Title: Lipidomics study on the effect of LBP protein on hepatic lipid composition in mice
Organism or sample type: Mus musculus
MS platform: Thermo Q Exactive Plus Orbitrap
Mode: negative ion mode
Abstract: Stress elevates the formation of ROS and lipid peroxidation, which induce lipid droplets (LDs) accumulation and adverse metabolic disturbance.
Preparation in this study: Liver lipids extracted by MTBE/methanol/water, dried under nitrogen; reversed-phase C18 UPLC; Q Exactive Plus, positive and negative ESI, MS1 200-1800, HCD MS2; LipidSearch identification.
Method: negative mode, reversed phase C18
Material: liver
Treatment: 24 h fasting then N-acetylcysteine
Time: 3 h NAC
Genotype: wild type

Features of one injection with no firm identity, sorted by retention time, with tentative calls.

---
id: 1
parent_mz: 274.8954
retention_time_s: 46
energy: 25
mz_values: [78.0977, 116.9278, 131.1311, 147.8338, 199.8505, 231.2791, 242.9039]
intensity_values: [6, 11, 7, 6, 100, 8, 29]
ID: Likely inorganic or metal-containing ion. Confidence 0.80.

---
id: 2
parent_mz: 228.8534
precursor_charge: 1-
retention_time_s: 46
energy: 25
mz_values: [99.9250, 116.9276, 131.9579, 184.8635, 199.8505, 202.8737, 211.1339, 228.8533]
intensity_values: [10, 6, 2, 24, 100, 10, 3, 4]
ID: Likely inorganic or metal-containing ion. Confidence 0.80.

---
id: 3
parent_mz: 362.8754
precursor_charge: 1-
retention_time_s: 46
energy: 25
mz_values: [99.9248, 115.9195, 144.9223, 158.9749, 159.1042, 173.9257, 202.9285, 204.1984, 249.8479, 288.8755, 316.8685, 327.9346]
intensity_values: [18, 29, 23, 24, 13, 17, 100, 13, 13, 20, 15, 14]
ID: Likely inorganic or metal-containing ion. Confidence 0.80.

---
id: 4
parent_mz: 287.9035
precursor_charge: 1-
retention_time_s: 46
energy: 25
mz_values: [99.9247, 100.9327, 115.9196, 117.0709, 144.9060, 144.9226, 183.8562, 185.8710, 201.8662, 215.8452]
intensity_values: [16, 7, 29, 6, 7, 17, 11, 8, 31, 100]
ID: Likely inorganic or metal-containing ion. Confidence 0.80.

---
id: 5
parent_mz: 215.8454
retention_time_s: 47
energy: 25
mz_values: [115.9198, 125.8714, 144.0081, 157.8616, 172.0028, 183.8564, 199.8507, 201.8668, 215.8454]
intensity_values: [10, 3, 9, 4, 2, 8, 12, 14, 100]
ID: Likely inorganic or metal-containing ion. Confidence 0.80. The spectrum may be mixed.

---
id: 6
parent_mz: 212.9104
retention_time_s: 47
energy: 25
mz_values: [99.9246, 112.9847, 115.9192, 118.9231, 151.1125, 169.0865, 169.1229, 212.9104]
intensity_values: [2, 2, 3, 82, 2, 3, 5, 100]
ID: Likely inorganic or metal-containing ion. A better scan would help confirm this. Confidence 0.78.

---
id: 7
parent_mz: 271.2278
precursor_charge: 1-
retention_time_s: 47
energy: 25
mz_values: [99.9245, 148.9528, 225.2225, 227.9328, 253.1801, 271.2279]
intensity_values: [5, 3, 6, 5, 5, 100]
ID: Tentative composition C16H31O3-.

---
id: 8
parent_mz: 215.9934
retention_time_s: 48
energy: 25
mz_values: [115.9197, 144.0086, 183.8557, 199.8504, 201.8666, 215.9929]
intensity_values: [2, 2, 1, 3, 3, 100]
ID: Likely inorganic or metal-containing ion. Confidence 0.80. The spectrum may be mixed.

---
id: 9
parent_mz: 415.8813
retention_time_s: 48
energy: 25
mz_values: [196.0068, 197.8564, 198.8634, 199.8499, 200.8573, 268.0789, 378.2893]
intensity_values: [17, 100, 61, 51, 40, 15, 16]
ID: Likely inorganic or metal-containing ion. Confidence 0.80.

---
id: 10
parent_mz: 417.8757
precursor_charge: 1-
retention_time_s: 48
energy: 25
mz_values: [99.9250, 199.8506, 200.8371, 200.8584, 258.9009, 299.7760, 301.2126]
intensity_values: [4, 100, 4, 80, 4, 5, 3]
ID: Likely inorganic or metal-containing ion. Confidence 0.80.

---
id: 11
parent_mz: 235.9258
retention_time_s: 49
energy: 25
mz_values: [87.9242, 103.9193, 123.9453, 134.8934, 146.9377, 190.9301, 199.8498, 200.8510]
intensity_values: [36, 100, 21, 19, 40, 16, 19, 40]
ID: Likely inorganic or metal-containing ion. Confidence 0.80.

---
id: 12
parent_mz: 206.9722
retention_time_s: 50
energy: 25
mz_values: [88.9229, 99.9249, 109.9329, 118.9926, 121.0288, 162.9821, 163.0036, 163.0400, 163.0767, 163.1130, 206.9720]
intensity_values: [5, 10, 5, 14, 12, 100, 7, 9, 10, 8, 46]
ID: Likely inorganic or metal-containing ion. A better scan would help confirm this. Confidence 0.78. The spectrum may be mixed.

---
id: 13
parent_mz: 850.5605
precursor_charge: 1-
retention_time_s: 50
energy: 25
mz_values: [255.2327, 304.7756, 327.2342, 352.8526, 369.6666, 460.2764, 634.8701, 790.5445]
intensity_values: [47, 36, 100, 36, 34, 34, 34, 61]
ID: Tentative composition C47H81NO10P-.

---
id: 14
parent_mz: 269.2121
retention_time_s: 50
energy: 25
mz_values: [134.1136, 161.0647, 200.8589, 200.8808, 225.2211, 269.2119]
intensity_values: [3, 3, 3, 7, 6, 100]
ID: Ion formula C16H29O3-; adduct and structure open. A better scan would help confirm this.

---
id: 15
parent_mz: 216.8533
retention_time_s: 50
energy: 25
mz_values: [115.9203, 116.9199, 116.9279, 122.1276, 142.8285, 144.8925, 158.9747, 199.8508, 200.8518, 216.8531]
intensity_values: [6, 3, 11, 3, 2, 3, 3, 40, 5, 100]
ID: Likely inorganic or metal-containing ion. Confidence 0.80. The spectrum may be mixed.
